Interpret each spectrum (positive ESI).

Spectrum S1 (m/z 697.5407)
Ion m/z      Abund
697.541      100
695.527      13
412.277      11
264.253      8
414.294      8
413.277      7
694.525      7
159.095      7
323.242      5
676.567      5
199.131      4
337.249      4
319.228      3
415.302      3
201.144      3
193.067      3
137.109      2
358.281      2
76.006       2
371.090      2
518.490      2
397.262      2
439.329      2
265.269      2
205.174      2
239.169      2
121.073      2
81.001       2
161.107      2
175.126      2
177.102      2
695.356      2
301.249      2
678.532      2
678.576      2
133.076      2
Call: Fragments with one fitting formula: 161.107 C10H13N2+, 133.076 C8H9N2+. Observed at 8.7 min.

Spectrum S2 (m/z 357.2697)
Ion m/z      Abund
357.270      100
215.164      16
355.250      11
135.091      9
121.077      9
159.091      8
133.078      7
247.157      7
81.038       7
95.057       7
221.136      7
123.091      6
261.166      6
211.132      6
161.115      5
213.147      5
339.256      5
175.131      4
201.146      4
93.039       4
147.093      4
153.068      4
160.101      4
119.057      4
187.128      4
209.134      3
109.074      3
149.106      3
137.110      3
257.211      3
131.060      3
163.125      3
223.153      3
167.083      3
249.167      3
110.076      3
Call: Fragments with one fitting formula: 135.091 C8H11N2+, 131.060 C8H7N2+, 123.091 C7H11N2+. Observed at 8.8 min.

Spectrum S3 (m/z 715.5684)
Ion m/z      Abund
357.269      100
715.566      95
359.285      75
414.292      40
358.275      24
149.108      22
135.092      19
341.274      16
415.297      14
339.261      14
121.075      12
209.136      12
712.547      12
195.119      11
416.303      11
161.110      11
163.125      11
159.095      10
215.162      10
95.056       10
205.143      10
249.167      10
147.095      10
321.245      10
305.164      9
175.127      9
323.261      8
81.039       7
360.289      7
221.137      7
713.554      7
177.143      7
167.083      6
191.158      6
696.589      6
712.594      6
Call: Fragments with one fitting formula: 121.075 C7H9N2+. Observed at 8.8 min.

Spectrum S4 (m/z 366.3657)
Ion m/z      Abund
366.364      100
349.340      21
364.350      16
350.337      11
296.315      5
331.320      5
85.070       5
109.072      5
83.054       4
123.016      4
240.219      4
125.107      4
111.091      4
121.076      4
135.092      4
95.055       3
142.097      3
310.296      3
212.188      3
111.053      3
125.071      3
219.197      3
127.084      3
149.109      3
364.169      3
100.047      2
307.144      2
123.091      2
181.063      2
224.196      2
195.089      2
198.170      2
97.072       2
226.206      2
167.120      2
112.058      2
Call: Fragments with one fitting formula: 142.097 C6H12N3O+, 135.092 C8H11N2+, 125.107 C7H13N2+, 125.071 C6H9N2O+, 121.076 C7H9N2+. Observed at 8.8 min.

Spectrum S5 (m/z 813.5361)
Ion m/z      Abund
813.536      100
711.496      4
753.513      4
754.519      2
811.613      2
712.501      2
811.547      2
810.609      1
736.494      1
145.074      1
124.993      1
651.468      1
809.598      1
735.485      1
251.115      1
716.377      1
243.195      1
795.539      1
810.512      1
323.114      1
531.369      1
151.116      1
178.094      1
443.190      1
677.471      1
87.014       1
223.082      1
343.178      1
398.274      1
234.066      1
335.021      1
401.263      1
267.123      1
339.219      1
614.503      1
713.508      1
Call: Precursor loses C2H4O2 to 753.513, C6H6 to 735.485. Observed at 8.9 min.

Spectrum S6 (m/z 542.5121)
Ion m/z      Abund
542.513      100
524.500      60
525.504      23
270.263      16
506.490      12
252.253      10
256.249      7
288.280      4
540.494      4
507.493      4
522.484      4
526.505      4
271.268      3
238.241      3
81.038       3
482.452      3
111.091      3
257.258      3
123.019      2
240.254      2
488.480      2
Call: Precursor loses H2O to 524.500, 2 H2O to 506.490. Observed at 9.0 min.

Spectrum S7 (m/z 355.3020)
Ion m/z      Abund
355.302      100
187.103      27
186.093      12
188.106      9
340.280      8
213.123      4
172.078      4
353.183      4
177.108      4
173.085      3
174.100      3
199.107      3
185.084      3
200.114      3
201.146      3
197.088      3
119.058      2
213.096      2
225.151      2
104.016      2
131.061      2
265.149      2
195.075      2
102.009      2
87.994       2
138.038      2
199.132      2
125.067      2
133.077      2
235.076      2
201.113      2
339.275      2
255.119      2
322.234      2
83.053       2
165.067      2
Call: Fragments with one fitting formula: 131.061 C8H7N2+. Observed at 9.0 min.

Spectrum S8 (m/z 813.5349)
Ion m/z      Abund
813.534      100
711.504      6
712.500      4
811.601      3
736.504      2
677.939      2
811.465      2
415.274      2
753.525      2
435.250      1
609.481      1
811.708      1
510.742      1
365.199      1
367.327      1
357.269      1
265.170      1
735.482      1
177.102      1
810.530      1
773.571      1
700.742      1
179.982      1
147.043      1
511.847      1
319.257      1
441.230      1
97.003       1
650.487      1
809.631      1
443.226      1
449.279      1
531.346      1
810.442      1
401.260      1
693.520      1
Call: Precursor loses C6H6 to 735.482. Observed at 9.0 min.

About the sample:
Source: Homo sapiens
Mass spectrometer: maXis
Treatment: storage in 100% ethanol
Material: feces on swab
Dataset: 20200205 FecalKit LCMS Evaluation
Accession: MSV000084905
